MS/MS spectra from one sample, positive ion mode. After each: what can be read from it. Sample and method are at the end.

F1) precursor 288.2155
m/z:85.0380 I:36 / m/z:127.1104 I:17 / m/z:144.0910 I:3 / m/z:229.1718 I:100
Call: Best ion formula, uncertain: C15H30NO4+. This scan alone may not settle the call. Much of the strong signal is not assigned to this ion. It comes off at 10.5 min.

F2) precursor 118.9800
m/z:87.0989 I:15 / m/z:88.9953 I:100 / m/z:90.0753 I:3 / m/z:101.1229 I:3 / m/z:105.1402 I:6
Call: Reads as inorganic or metal-containing ion. This scan alone may not settle the call. It comes off at 10.5 min.

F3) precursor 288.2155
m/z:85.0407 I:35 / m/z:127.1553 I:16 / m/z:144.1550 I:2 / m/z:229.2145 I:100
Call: Best ion formula, uncertain: C15H30NO4+. This scan alone may not settle the call. It comes off at 10.5 min.
Peak assignments: m/z 229.2145 C14H29O2+ (CHNO2 lost)

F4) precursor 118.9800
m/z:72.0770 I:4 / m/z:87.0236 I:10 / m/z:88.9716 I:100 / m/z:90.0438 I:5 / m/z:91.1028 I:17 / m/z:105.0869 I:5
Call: Reads as inorganic or metal-containing ion. This scan alone may not settle the call. It comes off at 10.5 min.

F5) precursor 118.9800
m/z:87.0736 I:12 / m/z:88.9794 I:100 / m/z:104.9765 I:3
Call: Reads as inorganic or metal-containing ion. This scan alone may not settle the call. It comes off at 10.5 min.

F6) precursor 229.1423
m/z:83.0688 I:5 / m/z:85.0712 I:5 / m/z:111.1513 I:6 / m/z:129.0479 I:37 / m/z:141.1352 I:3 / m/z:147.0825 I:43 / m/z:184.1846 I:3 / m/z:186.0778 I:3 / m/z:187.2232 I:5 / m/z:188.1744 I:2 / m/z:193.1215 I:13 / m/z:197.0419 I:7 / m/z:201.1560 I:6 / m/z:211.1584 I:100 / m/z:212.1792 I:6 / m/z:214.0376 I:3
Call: Best ion formula, uncertain: C12H21O4+. This scan alone may not settle the call. Much of the strong signal is not assigned to this ion. It comes off at 10.5 min.

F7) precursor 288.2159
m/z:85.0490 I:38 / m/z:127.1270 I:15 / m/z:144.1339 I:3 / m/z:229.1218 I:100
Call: Best ion formula, uncertain: C15H30NO4+. This scan alone may not settle the call. Much of the strong signal is not assigned to this ion. It comes off at 10.5 min.

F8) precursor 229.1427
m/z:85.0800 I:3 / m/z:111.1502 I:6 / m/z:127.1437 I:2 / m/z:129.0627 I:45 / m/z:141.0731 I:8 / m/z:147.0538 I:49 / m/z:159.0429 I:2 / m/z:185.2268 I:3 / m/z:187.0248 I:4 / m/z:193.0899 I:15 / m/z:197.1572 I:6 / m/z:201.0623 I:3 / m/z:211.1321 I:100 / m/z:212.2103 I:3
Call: Best ion formula, uncertain: C12H21O4+. This scan alone may not settle the call. Much of the strong signal is not assigned to this ion. It comes off at 10.5 min.

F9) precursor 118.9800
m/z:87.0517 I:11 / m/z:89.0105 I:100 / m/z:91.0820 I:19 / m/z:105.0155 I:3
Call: Reads as inorganic or metal-containing ion. This scan alone may not settle the call. It comes off at 10.5 min.

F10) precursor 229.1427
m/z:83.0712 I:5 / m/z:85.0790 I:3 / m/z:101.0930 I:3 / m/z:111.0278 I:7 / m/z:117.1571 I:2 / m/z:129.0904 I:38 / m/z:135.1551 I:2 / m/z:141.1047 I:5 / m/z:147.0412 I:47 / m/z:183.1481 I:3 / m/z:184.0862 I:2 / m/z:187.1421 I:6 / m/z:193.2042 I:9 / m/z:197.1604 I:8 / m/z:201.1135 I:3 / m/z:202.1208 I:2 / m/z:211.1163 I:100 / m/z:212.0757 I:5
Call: Best ion formula, uncertain: C12H21O4+. This scan alone may not settle the call. Much of the strong signal is not assigned to this ion. It comes off at 10.5 min.

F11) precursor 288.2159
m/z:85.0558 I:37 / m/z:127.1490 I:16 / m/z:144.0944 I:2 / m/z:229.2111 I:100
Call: Best ion formula, uncertain: C15H30NO4+. This scan alone may not settle the call. Much of the strong signal is not assigned to this ion. It comes off at 10.5 min.

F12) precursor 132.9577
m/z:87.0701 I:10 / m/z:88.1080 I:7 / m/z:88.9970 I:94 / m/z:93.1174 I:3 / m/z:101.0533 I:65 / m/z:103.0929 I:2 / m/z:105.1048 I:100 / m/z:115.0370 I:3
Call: Reads as inorganic or metal-containing ion. This scan alone may not settle the call. It comes off at 10.5 min.

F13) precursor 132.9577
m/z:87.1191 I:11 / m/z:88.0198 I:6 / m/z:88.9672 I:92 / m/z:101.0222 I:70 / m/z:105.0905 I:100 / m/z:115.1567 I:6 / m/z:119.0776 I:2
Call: Reads as inorganic or metal-containing ion. This scan alone may not settle the call. It comes off at 10.5 min.

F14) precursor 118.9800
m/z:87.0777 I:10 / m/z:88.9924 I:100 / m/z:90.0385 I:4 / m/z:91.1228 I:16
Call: Reads as inorganic or metal-containing ion. This scan alone may not settle the call. It comes off at 10.5 min.

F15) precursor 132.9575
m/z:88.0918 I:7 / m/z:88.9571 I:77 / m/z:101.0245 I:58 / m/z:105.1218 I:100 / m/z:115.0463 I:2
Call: Reads as inorganic or metal-containing ion. This scan alone may not settle the call. It comes off at 10.5 min.

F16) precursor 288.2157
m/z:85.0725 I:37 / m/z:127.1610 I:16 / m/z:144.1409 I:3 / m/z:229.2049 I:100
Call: Composition C15H30NO4+; not identified further. This scan alone may not settle the call. It comes off at 10.5 min.

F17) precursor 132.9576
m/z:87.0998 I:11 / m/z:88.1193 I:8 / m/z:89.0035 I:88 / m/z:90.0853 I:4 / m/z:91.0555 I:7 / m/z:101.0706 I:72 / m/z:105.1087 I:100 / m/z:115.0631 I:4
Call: Reads as inorganic or metal-containing ion. This scan alone may not settle the call. It comes off at 10.5 min.

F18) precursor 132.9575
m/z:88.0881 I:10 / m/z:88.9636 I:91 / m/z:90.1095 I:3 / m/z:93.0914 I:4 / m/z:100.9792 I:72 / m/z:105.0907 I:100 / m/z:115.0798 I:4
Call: Reads as inorganic or metal-containing ion. It comes off at 10.5 min.

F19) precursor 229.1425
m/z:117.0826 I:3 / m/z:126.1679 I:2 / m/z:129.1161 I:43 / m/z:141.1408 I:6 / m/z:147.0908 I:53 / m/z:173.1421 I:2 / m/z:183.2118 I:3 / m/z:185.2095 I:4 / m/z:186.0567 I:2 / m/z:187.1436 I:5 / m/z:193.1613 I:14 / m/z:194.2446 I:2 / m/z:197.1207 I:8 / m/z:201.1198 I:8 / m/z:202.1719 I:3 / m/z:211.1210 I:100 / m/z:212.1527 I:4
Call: Best ion formula, uncertain: C12H21O4+. This scan alone may not settle the call. Much of the strong signal is not assigned to this ion. It comes off at 10.5 min.

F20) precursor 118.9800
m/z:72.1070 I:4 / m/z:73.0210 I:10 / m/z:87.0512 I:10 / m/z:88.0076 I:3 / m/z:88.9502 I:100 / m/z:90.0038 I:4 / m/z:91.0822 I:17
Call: Reads as inorganic or metal-containing ion. It comes off at 10.5 min.

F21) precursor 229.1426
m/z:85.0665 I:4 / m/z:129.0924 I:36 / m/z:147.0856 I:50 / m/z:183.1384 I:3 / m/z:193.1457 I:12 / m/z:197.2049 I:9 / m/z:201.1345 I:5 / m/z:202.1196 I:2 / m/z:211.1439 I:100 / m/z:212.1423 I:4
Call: Best ion formula, uncertain: C12H21O4+. Much of the strong signal is not assigned to this ion. It comes off at 10.5 min.

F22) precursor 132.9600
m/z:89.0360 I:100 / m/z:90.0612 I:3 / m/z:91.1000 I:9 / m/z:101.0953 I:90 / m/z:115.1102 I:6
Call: Reads as inorganic or metal-containing ion. This scan alone may not settle the call. It comes off at 10.5 min.

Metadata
Organism or sample type: Homo sapiens
MS platform: LTQ Orbitrap Velos (Thermo Scientific)
Study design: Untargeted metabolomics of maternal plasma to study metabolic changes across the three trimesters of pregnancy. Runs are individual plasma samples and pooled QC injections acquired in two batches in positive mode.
Material: maternal plasma
Title: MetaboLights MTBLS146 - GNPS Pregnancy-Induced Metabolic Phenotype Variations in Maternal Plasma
